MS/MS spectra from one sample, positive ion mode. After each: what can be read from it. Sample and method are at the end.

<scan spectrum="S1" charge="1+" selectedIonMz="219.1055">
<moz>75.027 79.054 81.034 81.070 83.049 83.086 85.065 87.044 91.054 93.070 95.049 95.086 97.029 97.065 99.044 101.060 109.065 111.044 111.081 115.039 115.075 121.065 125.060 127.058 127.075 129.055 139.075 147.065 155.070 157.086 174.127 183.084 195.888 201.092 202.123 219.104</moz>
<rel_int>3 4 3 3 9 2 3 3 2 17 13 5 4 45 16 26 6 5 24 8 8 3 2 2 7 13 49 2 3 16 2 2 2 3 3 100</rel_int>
<label>"C3H7S+" "C6H7+" "C5H5O+" "C6H9+" "C5H7O+" "" "C5H9O+" "C4H7O2+" "C7H7+" "C7H9+" "C6H7O+" "C7H11+" "C5H5O2+" "C6H9O+" "C5H7O2+" "C5H9O2+" "C7H9O+" "C6H7O2+" "C7H11O+" "C5H7O3+" "C6H11O2+" "C8H9O+ (C2H10O2S lost)" "" "C7H11S+ (C3H8O3 lost)" "C7H11O2+ (C3H8OS lost)" "C6H9O3+ (C4H10S lost)" "" "" "C8H11O3+ (C2H8S lost)" "C8H13O3+ (C2H6S lost)" "" "" "" "" "" "precursor"</label>
</scan>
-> Tentative composition C10H19O3S+. The call may need more than this one scan. Confidence 0.70. Retention time: 0.7 min.

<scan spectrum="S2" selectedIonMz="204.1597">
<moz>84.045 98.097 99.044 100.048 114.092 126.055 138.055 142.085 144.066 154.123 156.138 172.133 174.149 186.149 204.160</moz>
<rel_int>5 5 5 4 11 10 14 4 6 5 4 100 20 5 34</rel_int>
<label>"C4H6NO+" "C6H12N+" "C5H7O2+" "" "C6H12NO+ (C4H10O2 lost)" "" "" "" "" "C9H16NO+ (CH6O2 lost)" "" "C9H18NO2+ (CH4O lost)" "C9H20NO2+ (CH2O lost)" "C10H20NO2+ (H2O lost)" "precursor"</label>
</scan>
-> Likely formula C10H21NO3 ([M+H]+, ion C10H22NO3+). Confidence 0.84. Retention time: 0.7 min.

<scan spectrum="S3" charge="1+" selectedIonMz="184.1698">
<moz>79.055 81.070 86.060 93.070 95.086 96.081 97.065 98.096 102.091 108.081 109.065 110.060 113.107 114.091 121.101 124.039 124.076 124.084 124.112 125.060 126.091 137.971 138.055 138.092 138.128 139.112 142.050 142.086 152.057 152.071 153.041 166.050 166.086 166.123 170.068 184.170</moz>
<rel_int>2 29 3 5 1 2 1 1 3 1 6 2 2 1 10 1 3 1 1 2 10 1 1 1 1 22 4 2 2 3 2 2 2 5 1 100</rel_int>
<label>"C6H7+" "C6H9+" "C4H8NO+ (C7H14 lost)" "C7H9+ (C4H13NO lost)" "C7H11+ (C4H11NO lost)" "C6H10N+ (C5H12O lost)" "" "C6H12N+ (C5H10O lost)" "C5H12NO+ (C6H10 lost)" "" "" "" "" "" "" "" "" "" "" "" "C7H12NO+ (C4H10 lost)" "" "" "" "" "C9H15O+ (C2H7N lost)" "" "" "" "" "" "" "" "" "" "precursor"</label>
</scan>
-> Likely formula C11H21NO ([M+H]+, ion C11H22NO+). Confidence 0.76. Retention time: 0.7 min.

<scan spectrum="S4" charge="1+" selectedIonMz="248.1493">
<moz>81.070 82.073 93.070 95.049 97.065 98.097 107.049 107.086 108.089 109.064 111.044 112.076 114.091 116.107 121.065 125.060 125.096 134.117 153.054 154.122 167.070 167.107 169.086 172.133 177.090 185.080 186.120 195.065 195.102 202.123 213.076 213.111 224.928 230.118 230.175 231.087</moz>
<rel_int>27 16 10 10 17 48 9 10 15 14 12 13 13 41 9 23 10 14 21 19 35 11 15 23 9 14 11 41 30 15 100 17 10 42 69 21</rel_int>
<label>"C6H9+" "" "C7H9+" "C6H7O+" "C6H9O+" "C6H12N+" "C7H7O+" "C8H11+" "" "C7H9O+" "C6H7O2+" "C6H10NO+" "C6H12NO+" "C6H14NO+" "C8H9O+" "" "C8H13O+" "C6H16NO2+" "C8H9O3+ (C3H13NO2 lost)" "C9H16NO+ (C2H6O4 lost)" "C9H11O3+ (C2H11NO2 lost)" "C10H15O2+ (CH7NO3 lost)" "C9H13O3+ (C2H9NO2 lost)" "C9H18NO2+ (C2H4O3 lost)" "" "" "" "" "C11H15O3+ (2 H2O + NH3 lost)" "" "" "" "" "" "" ""</label>
</scan>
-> Tentative composition C11H22NO5+. Confidence 0.54. Retention time: 1.0 min.

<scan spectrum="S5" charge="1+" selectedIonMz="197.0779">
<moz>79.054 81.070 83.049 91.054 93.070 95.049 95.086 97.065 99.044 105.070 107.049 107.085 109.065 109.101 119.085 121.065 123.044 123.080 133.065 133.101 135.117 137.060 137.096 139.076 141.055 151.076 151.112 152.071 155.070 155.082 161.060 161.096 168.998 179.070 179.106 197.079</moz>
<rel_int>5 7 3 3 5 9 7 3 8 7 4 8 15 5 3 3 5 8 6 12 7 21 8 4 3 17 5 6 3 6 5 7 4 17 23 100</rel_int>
<label>"C6H7+" "C6H9+" "C5H7O+" "C7H7+" "C7H9+" "C6H7O+" "C7H11+" "C6H9O+" "C5H7O2+ (C3H7NaO2 lost)" "C8H9+ (H5NaO4 lost)" "C7H7O+ (CH7NaO3 lost)" "" "C7H9O+ (CH5NaO3 lost)" "" "" "C8H9O+ (H5NaO3 lost)" "C7H7O2+ (CH7NaO2 lost)" "" "" "" "" "C8H9O2+ (H5NaO2 lost)" "" "" "C7H9O3+ (CH5NaO lost)" "" "" "" "C8H11O3+ (H3NaO lost)" "" "" "" "" "" "" "precursor"</label>
</scan>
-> Tentative composition C8H14NaO4+. Confidence 0.88. Retention time: 1.2 min.

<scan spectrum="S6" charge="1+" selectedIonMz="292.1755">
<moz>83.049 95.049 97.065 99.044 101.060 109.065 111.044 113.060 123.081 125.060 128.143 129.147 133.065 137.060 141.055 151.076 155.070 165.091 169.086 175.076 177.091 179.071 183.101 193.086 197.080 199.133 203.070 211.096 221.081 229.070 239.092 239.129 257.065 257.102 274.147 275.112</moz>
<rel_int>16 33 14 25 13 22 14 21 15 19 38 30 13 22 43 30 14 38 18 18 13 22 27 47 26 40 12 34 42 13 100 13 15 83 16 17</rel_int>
<label>"C5H7O+" "C6H7O+" "C6H9O+" "C5H7O2+" "C5H9O2+" "C7H9O+" "C6H7O2+" "C6H9O2+" "" "" "" "" "C9H9O+" "C8H9O2+" "C7H9O3+" "C9H11O2+" "C8H11O3+" "" "" "C11H11O2+" "C11H13O2+" "C10H11O3+" "C10H15O3+" "C11H13O3+ (C2H13NO3 lost)" "" "C11H19O3+ (C2H7NO3 lost)" "" "C11H15O4+ (C2H11NO2 lost)" "" "" "" "C13H19O4+ (2 H2O + NH3 lost)" "" "" "" ""</label>
</scan>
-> Tentative composition C13H26NO6+. The call may need more than this one scan. Confidence 0.67. Retention time: 1.3 min.

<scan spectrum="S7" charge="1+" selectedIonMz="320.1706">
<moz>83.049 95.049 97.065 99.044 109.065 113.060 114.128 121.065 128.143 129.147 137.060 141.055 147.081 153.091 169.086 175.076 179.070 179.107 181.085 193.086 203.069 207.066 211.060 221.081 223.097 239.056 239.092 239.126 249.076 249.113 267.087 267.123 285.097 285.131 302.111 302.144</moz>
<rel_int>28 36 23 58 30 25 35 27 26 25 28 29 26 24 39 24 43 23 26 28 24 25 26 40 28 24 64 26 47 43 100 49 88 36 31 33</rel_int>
<label>"C5H7O+" "C6H7O+" "C6H9O+" "C5H7O2+" "C7H9O+" "C6H9O2+" "C7H16N+" "C8H9O+" "C8H18N+" "" "C8H9O2+" "C7H9O3+" "C10H11O+" "" "C9H13O3+" "C11H11O2+" "" "C11H15O2+" "" "C11H13O3+" "" "C11H11O4+" "" "C12H13O4+ (C2H13NO3 lost)" "C12H15O4+ (C2H11NO3 lost)" "" "C12H15O5+ (C2H11NO2 lost)" "" "" "C14H17O4+ (H9NO3 lost)" "" "C14H19O5+ (2 H2O + NH3 lost)" "" "" "" ""</label>
</scan>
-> Tentative composition C14H26NO7+. This ion alone may not settle the call. Confidence 0.60. Retention time: 1.3 min.

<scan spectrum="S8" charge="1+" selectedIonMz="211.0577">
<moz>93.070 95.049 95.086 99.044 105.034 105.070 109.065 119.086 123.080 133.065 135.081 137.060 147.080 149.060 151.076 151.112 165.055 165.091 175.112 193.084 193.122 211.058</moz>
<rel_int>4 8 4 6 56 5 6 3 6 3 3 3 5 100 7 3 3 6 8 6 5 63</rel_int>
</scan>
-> Composition C8H12NaO5+; not identified further. This ion alone may not settle the call. Retention time: 1.7 min.

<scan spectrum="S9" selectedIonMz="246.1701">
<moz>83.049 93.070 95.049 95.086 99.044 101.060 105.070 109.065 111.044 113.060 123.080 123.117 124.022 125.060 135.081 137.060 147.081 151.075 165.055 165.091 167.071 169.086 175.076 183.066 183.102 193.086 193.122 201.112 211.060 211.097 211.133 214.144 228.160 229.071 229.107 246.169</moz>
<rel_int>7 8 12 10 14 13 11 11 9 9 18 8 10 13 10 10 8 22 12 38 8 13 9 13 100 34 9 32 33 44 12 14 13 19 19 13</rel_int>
<label>"C5H7O+" "C7H9+" "C6H7O+" "C7H11+" "C5H7O2+" "C5H9O2+" "C8H9+" "C7H9O+" "C6H7O2+" "C6H9O2+" "" "C9H15+" "" "" "" "" "C10H11O+ (C2H13NO3 lost)" "C9H11O2+ (C3H13NO2 lost)" "" "" "" "C9H13O3+ (C3H11NO lost)" "" "" "C10H15O3+ (C2H9NO lost)" "" "C12H17O2+ (2 H2O + NH3 lost)" "C10H17O4+ (C2H7N lost)" "" "" "C12H19O3+ (H2O + NH3 lost)" "C11H20NO3+ (CH4O lost)" "C12H22NO3+ (H2O lost)" "" "" "precursor"</label>
</scan>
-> Likely formula C12H20O4 ([M+NH4]+, ion C12H24NO4+). Confidence 0.85. Retention time: 1.7 min.

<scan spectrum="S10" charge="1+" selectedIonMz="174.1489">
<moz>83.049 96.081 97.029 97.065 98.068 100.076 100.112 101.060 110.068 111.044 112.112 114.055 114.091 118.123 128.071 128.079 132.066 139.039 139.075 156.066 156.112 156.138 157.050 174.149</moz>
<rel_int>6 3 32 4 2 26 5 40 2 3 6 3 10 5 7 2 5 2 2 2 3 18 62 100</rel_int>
<label>"C5H7O+ (C4H13NO lost)" "C6H10N+ (C3H10O2 lost)" "" "C6H9O+ (C3H11NO lost)" "" "C5H10NO+ (C4H10O lost)" "C6H14N+ (C3H6O2 lost)" "C5H9O2+ (C4H11N lost)" "" "" "C7H14N+ (C2H6O2 lost)" "" "C6H12NO+ (C3H8O lost)" "C6H16NO+ (C3H4O lost)" "" "" "" "" "" "" "" "C9H18NO+ (H2O lost)" "" "precursor"</label>
</scan>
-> Likely formula C9H19NO2 ([M+H]+, ion C9H20NO2+). Confidence 0.95. Retention time: 1.8 min.

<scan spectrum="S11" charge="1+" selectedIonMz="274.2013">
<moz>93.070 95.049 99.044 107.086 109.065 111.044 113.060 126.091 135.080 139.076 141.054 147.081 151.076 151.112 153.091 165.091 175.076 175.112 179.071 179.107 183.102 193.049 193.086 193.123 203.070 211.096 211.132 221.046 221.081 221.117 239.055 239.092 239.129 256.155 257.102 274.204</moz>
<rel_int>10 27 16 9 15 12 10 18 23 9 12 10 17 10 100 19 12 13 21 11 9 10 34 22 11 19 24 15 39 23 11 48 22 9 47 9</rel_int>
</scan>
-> Composition C14H28NO4+; not identified further. This scan alone may not settle the call. Some main peaks are unassigned, so the spectrum may be mixed. Retention time: 2.0 min.

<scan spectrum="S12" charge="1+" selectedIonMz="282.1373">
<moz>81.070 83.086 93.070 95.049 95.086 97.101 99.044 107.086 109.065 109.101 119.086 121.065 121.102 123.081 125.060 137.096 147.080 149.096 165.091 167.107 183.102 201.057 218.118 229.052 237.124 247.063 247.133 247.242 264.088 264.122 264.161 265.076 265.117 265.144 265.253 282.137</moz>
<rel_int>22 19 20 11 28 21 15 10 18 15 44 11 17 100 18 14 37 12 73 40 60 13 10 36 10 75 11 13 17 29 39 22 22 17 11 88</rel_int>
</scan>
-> By mass alone: 137.096 C9H13O+, 121.065 C8H9O+, 119.086 C9H11+, 109.101 C8H13+, 109.065 C7H9O+, 107.086 C8H11+, 97.101 C7H13+, 95.086 C7H11+, 95.049 C6H7O+, 93.070 C7H9+, 83.086 C6H11+, 81.070 C6H9+. No confident formula. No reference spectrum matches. Retention time: 2.1 min.

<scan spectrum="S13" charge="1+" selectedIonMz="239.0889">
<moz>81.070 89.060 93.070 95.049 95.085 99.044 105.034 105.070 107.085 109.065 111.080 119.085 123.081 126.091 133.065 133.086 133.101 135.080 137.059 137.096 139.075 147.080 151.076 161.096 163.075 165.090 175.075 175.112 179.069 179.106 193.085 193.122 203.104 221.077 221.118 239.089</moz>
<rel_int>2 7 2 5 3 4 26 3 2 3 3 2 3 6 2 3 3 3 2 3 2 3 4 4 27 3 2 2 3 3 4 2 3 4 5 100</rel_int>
<label>"C6H9+" "C4H9O2+" "C7H9+" "C6H7O+" "C7H11+" "C5H7O2+" "C7H5O+" "C8H9+" "C8H11+" "C7H9O+" "C7H11O+" "C9H11+" "" "" "C9H9O+" "" "" "" "C8H9O2+" "C9H13O+" "" "C10H11O+ (H5NaO4 lost)" "C9H11O2+ (CH5NaO3 lost)" "" "C10H11O2+ (H5NaO3 lost)" "" "" "" "" "" "" "" "" "" "" "precursor"</label>
</scan>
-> Likely formula C10H16O5 ([M+Na]+, ion C10H16NaO5+). This ion alone may not settle the call. Confidence 0.88. Retention time: 2.1 min.

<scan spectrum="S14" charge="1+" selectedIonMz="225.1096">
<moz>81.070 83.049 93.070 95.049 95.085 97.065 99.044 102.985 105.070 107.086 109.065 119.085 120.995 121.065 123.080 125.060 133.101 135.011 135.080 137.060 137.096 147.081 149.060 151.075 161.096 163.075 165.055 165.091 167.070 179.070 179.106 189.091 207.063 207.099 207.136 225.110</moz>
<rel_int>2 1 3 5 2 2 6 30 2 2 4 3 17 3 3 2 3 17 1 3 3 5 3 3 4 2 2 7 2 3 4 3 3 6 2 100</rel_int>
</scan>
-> Composition C10H18NaO4+; not identified further. This ion alone may not settle the call. Retention time: 2.2 min.

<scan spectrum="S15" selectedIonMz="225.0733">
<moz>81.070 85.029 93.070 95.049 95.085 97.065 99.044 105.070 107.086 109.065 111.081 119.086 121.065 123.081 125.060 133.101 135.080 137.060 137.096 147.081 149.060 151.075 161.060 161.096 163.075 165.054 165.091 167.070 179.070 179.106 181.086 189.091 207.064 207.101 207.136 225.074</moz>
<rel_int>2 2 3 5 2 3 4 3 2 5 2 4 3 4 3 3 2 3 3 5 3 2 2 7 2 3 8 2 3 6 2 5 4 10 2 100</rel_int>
<label>"C6H9+" "C4H5O2+" "C7H9+" "C6H7O+" "C7H11+" "C6H9O+" "C5H7O2+" "C8H9+" "C8H11+" "C7H9O+" "C7H11O+" "" "C8H9O+" "" "" "" "" "C8H9O2+ (CH5NaO3 lost)" "" "" "C9H9O2+ (H5NaO3 lost)" "C9H11O2+ (H3NaO3 lost)" "" "" "" "C9H9O3+ (H5NaO2 lost)" "" "C9H11O3+ (H3NaO2 lost)" "" "" "" "" "" "" "" "precursor"</label>
</scan>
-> Tentative composition C9H14NaO5+. Confidence 0.54. Retention time: 2.5 min.

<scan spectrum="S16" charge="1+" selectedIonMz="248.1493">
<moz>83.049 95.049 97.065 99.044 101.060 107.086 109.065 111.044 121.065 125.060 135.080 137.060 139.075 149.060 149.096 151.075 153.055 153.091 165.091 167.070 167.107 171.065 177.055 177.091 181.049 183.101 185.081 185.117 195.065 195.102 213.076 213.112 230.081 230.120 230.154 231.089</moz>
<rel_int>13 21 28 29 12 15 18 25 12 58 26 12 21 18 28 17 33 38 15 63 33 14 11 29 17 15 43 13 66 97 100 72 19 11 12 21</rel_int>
<label>"C5H7O+" "C6H7O+" "C6H9O+" "C5H7O2+" "C5H9O2+" "C8H11+" "C7H9O+" "C6H7O2+" "C8H9O+" "" "" "C8H9O2+" "" "C9H9O2+ (C2H13NO3 lost)" "" "C9H11O2+ (C2H11NO3 lost)" "C8H9O3+ (C3H13NO2 lost)" "" "" "C9H11O3+ (C2H11NO2 lost)" "C10H15O2+ (CH7NO3 lost)" "C8H11O4+ (C3H11NO lost)" "" "C11H13O2+ (H9NO3 lost)" "" "C10H15O3+ (CH7NO2 lost)" "C9H13O4+ (C2H9NO lost)" "C10H17O3+ (CH5NO2 lost)" "" "C11H15O3+ (2 H2O + NH3 lost)" "" "C11H17O4+ (H2O + NH3 lost)" "" "" "" ""</label>
</scan>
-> Likely formula C11H18O5 ([M+NH4]+, ion C11H22NO5+). Confidence 0.90. Retention time: 2.5 min.

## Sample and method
Source given for the study: environmental samples
Acquired on: Q Exactive
Preparation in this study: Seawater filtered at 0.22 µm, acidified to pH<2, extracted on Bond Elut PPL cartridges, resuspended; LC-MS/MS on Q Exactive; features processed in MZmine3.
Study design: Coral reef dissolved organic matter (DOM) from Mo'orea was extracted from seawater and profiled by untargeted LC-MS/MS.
Setting: coral reef, Mo'orea
Method: Q Exactive LC-MS/MS, PPL extract
Material: seawater DOM (PPL extract)
Dataset: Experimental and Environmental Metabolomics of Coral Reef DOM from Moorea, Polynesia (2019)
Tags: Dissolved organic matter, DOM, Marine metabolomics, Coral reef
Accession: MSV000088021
